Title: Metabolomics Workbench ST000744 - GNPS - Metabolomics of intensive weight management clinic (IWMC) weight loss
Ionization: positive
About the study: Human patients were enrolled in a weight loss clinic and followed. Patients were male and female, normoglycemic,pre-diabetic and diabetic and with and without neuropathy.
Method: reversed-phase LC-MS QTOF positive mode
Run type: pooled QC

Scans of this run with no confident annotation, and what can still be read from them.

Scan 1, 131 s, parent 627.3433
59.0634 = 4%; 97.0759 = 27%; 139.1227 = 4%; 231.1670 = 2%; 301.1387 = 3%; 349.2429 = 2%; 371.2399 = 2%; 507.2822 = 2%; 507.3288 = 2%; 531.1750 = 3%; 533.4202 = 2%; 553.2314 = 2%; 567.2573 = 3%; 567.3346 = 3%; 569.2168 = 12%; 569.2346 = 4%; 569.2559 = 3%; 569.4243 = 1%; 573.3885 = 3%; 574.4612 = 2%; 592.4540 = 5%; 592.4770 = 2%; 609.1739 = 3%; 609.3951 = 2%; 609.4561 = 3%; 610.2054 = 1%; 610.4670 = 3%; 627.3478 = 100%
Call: Small ions: 139.1227 C8H15N2+, 97.0759 C5H9N2+. No formula scored well. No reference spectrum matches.

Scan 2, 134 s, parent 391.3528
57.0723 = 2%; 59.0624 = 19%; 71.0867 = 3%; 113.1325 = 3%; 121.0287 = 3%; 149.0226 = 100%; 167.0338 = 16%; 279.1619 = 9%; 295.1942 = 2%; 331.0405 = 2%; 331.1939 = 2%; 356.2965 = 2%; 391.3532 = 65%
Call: Composition C21H47N2O4+; not identified further. Another ion of the same compound would help confirm this.

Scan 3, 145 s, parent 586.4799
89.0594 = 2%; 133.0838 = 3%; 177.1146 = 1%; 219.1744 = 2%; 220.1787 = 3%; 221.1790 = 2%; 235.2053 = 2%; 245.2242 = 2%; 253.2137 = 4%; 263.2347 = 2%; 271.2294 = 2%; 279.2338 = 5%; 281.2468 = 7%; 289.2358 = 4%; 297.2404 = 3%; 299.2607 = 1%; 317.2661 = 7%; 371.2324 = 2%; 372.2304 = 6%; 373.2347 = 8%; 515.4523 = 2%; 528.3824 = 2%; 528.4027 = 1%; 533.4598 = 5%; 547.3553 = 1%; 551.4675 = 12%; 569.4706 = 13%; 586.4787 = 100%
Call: Small ions: 89.0594 C4H9O2+. No formula scored well. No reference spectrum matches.

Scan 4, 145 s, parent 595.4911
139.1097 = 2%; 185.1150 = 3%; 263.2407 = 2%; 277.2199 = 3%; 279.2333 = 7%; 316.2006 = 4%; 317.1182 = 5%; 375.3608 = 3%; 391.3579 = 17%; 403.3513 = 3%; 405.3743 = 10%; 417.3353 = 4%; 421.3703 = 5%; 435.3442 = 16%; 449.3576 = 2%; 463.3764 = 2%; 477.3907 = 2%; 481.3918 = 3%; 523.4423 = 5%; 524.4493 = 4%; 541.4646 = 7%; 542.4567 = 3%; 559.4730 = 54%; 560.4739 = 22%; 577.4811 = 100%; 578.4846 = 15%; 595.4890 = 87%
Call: Ion C36H67O6+, likely [M+H]+ of C36H66O6; structure open.
Peak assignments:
  279.2333 = C18H31O2+
  391.3579 = C26H47O2+
  405.3743 = C27H49O2+ loss of C9H18O4
  421.3703 = C27H49O3+ loss of C9H18O3
  435.3442 = C27H47O4+ loss of C9H20O2
  541.4646 = C36H61O3+ loss of 3 H2O
  559.4730 = C36H63O4+ loss of 2 H2O
  577.4811 = C36H65O5+ loss of H2O
  595.4890 = precursor

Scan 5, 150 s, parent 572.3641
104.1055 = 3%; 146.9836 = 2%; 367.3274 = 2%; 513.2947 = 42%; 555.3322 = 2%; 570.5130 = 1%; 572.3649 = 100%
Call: Ion C28H56NNaO7P+, likely [M+Na]+ of C28H56NO7P; structure open. Class: Glycerophospholipids.
Peak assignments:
  513.2947 = C25H47NaO7P+ loss of C3H9N
  572.3649 = precursor

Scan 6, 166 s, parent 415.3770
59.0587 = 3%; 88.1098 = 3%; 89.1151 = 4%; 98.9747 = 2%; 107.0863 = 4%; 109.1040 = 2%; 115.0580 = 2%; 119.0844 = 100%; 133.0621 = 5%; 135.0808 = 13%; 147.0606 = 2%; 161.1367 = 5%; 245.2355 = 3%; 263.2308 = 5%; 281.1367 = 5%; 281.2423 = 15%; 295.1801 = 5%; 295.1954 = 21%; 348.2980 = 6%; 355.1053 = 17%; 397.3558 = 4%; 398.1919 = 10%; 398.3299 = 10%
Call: Candidate ion formulas, none certain: C25H51O4+ 0.17. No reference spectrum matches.

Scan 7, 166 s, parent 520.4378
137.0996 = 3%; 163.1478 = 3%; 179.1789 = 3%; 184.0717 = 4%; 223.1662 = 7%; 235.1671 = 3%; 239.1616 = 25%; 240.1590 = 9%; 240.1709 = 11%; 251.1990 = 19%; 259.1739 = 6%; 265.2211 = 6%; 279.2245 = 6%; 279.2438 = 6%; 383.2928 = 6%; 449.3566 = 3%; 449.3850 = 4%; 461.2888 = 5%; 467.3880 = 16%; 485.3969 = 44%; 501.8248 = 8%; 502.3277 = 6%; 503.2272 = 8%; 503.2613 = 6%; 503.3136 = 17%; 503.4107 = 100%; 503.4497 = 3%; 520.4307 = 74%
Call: Precursor loses NH3 to 503.4107. Candidate ion formulas, none certain: C32H58NO4+ 0.29. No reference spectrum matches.

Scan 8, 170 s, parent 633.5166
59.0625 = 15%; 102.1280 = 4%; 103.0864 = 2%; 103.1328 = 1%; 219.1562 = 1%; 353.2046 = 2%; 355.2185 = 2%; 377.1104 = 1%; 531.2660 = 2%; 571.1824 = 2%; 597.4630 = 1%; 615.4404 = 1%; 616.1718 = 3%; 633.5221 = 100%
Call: Small ions: 103.0864 C4H11N2O+, 102.1280 C6H16N+. No formula scored well. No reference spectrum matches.

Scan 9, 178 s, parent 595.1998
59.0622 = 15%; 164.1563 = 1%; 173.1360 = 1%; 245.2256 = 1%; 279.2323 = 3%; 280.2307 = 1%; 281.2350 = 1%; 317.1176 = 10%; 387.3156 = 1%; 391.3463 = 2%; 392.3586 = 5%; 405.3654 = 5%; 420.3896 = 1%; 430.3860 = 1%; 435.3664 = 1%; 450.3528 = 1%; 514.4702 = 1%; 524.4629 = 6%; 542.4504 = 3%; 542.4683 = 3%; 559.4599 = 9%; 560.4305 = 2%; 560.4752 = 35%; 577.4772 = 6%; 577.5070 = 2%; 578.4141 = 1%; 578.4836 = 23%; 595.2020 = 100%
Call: Ion formula probably C26H36NaO14+.

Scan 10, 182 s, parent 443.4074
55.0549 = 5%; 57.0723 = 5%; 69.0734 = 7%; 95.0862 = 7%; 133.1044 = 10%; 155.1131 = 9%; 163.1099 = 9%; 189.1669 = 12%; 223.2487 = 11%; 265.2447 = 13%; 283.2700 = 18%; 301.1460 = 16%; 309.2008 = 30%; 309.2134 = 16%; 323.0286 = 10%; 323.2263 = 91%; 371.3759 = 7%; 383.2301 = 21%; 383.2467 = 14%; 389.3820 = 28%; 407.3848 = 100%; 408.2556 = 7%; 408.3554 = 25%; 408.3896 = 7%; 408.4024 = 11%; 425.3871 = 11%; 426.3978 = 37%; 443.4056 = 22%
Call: Small ions: 95.0862 C7H11+, 55.0549 C4H7+. No formula scored well. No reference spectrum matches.

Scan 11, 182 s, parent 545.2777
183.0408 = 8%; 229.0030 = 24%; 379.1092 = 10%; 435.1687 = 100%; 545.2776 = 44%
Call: Candidate ion formulas, none certain: C27H47O7P2+ 0.16. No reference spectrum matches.

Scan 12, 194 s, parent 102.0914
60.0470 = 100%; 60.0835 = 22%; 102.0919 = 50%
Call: Ion formula probably C5H12NO+.

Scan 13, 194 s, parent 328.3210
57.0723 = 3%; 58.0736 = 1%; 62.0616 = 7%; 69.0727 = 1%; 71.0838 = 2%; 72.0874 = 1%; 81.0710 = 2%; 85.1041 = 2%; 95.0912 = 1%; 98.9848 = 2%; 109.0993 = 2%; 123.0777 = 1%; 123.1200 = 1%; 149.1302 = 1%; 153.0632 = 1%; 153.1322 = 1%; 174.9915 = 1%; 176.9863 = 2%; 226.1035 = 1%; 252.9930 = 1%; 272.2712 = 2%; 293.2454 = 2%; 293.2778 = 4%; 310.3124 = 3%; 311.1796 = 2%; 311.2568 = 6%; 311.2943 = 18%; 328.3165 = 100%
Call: Precursor loses NH3 to 311.2943, H2O to 310.3124. Small ions: 81.0710 C6H9+. No formula scored well. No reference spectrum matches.

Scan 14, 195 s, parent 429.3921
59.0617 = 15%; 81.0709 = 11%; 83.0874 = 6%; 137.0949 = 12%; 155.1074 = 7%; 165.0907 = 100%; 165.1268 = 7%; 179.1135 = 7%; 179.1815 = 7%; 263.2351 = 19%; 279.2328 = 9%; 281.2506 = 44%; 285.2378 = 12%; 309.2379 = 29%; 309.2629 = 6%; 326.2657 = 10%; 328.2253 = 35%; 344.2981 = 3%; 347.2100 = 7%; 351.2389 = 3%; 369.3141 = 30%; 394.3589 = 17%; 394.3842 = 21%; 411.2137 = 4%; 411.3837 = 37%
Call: Ion formula probably C26H53O4+.

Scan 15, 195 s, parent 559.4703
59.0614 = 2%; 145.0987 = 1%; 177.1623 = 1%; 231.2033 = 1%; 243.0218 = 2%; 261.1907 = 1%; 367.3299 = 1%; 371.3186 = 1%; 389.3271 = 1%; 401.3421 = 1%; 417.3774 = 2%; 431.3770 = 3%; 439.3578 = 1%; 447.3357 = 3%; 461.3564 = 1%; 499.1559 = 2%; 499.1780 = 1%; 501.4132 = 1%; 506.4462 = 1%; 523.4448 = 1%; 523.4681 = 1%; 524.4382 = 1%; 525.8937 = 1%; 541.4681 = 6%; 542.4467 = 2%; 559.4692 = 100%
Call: Precursor loses NH3 to 542.4467. Small ions: 59.0614 C2H7N2+. No formula scored well. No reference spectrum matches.

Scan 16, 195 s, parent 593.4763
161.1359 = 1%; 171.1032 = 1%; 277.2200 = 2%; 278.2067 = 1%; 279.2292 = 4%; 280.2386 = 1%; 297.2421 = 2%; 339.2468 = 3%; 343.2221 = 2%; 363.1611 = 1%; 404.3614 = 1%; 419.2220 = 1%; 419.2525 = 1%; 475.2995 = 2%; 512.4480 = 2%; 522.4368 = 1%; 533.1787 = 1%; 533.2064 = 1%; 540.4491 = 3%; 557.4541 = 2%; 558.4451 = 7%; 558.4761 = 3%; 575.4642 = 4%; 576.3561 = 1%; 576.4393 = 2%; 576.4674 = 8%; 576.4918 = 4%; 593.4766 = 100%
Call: Ion formula probably C36H65O6+.

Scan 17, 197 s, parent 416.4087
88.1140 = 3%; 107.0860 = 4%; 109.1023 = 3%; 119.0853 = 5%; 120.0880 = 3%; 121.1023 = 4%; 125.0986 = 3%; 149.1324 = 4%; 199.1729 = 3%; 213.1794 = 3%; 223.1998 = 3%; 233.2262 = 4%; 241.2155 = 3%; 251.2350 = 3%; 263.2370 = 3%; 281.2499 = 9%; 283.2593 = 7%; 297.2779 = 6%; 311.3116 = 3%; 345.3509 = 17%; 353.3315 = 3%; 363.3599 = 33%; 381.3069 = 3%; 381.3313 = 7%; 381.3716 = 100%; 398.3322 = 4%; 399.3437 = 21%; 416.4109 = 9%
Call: Precursor loses H2O + NH3 to 381.3716. Candidate ion formulas, none certain: C25H54NO3+ 0.60. Assuming C25H54NO3+: main product ions: 381.3716 C25H49O2+, 363.3599 C25H47O+, 345.3509 C25H45+, 119.0853 C9H11+. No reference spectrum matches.

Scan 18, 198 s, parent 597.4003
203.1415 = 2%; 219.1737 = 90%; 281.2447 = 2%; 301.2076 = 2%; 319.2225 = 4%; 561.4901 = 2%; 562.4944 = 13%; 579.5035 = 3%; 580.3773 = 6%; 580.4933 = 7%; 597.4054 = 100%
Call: Candidate ion formulas, none certain: C34H53N4O5+ 0.17. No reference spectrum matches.

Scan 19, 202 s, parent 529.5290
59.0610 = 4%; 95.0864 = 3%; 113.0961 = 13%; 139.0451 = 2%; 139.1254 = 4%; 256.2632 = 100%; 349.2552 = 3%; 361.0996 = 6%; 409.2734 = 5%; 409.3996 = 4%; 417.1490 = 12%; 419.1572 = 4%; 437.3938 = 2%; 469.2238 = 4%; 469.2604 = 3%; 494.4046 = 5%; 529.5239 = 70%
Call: Candidate ion formulas, none certain: C32H69N2O3+ 0.30. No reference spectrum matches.
